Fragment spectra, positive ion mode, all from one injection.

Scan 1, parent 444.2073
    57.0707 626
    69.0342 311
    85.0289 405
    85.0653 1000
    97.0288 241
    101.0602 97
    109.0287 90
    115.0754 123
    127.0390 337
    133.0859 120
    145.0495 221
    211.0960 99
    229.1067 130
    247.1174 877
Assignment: [M+NH4]+ of C17H30O12; a weak lead is CCC(C)C(=O)OC1C(O)C(CO)OC(OC2OC(CO)C(O)C(O)C2O)C1O or something close to it. Energy setting: 27.5.
Annotated peaks: 57.0707 C4H9+; 69.0342 C4H5O+; 85.0289 C4H5O2+; 85.0653 C5H9O+; 97.0288 C5H5O2+; 101.0602 C5H9O2+; 109.0287 C6H5O2+; 115.0754 C6H11O2+; 127.0390 C6H7O3+; 133.0859 C6H13O3+; 145.0495 C6H9O4+; 211.0960 C11H15O4+; 229.1067 C11H17O5+; 247.1174 C11H19O6+ loss of C6H15NO6

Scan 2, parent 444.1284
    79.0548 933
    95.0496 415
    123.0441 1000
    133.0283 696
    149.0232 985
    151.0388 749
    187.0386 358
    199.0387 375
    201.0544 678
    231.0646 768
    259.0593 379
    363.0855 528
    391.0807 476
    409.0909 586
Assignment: Neutral losses: H2O + NH3 to 409.0909. Ranked ion formulas (unconfirmed): C22H22NO9+ (score 0.86, explains 100%). Under C22H22NO9+: main product ions: 409.0909 C22H17O8+, 391.0807 C22H15O7+, 363.0855 C21H15O6+, 259.0593 C14H11O5+, 231.0646 C13H11O4+, 201.0544 C12H9O3+, 199.0387 C12H7O3+, 187.0386 C11H7O3+, 151.0388 C8H7O3+, 149.0232 C8H5O3+, 133.0283 C8H5O2+, 123.0441 C7H7O2+, 95.0496 C6H7O+, 79.0548 C6H7+. Energy setting: 27.5.

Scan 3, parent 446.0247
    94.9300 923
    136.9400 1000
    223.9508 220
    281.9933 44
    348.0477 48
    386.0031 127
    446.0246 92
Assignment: Likely inorganic or metal-containing ion. Energy setting: 27.5.

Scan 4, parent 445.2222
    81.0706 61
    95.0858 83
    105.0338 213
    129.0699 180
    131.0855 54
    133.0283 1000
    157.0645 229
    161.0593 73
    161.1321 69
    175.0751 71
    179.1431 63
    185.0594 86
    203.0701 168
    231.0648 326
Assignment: Best ion formula, uncertain: C25H33O7+. The call may need more than this one scan. Energy setting: 27.5.
Chance of each structure for C25H32O7 [M+H]+: 12% C=C(C)C(=O)OCC(O)COc1ccc(C(C)(C)c2ccc(OCC(O)CO)cc2)cc1 (in silico); 88% other
Annotated peaks: 81.0706 C6H9+; 95.0858 C7H11+; 105.0338 C7H5O+; 129.0699 C10H9+; 131.0855 C10H11+; 133.0283 C8H5O2+; 157.0645 C11H9O+; 161.0593 C10H9O2+; 161.1321 C12H17+; 175.0751 C11H11O2+; 179.1431 C12H19O+; 185.0594 C12H9O2+; 203.0701 C12H11O3+; 231.0648 C13H11O4+

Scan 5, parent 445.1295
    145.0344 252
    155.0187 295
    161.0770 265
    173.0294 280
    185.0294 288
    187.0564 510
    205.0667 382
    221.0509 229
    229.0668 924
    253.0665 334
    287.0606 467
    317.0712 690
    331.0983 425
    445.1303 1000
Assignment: Unknown. Energy setting: 27.5.

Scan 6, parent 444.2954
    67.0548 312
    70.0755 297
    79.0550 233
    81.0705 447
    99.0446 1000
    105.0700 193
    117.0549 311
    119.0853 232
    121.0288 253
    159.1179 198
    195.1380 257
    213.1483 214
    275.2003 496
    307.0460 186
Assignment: Best ion formula, uncertain: C23H42NO7+. Energy setting: 27.5.
Chance of each structure for C23H38O7 [M+NH4]+: 14% 2-glyceryl-prostaglandin H2, CCCCCC(O)C=CC1C2CC(OO2)C1CC=CCCCC(=O)OC(CO)CO; 86% other
Annotated peaks: 67.0548 C5H7+; 79.0550 C6H7+; 81.0705 C6H9+; 99.0446 C5H7O2+; 105.0700 C8H9+; 117.0549 C5H9O3+; 119.0853 C9H11+; 121.0288 C7H5O2+; 159.1179 C12H15+; 195.1380 C12H19O2+; 213.1483 C12H21O3+

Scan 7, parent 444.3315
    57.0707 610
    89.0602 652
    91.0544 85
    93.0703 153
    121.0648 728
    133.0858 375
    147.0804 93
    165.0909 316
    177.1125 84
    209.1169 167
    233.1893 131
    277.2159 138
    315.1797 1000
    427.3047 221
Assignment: Likely CC(C)(C)CC(C)(C)c1ccc(OCCOCCOCCOCCOCCO)cc1 (C24H42O6, [M+NH4]+). Likely class: Benzene and substituted derivatives. Energy setting: 27.5.
Chance of each structure for C24H42O6 [M+NH4]+: 76% CC(C)(C)CC(C)(C)c1ccc(OCCOCCOCCOCCOCCO)cc1; 24% other
Annotated peaks: 57.0707 C4H9+ from *C(C)(C)C; 91.0544 C7H7+; 93.0703 C7H9+; 121.0648 C8H9O+; 147.0804 C10H11O+; 165.0909 C10H13O2+; 209.1169 C12H17O3+; 233.1893 C16H25O+ from *CCOc1ccc(C(C)(C)CC(C)(C)C)cc1; 315.1797 C16H27O6+ from *c1ccc(OCCOCCOCCOCCOCCO)cc1; 427.3047 C24H43O6+ loss of NH3

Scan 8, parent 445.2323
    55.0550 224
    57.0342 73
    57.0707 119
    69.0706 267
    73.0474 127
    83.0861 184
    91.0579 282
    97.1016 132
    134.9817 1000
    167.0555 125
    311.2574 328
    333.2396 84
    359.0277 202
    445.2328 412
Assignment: Likely formula C20H39O7P ([M+Na]+, ion C20H39NaO7P+). Likely class: Glycerophospholipids. Energy setting: 27.5.
Chance of each structure for C20H39O7P [M+Na]+: 17% CCCCCCC=CCCCCCCCC(=O)OCC(O)COP(=O)(O)OC (in silico); 83% other
Annotated peaks: 55.0550 C4H7+; 57.0342 C3H5O+; 57.0707 C4H9+; 69.0706 C5H9+; 83.0861 C6H11+; 97.1016 C7H13+; 134.9817 CH5NaO4P+; 333.2396 C19H34NaO3+ loss of CH5O4P; 445.2328 precursor

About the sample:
Species named by the depositors: Clematis chinensis
MS platform: Q Exactive
Project: Reference metabolome of Clematis chinensis, several tissues, redundant spectra removed
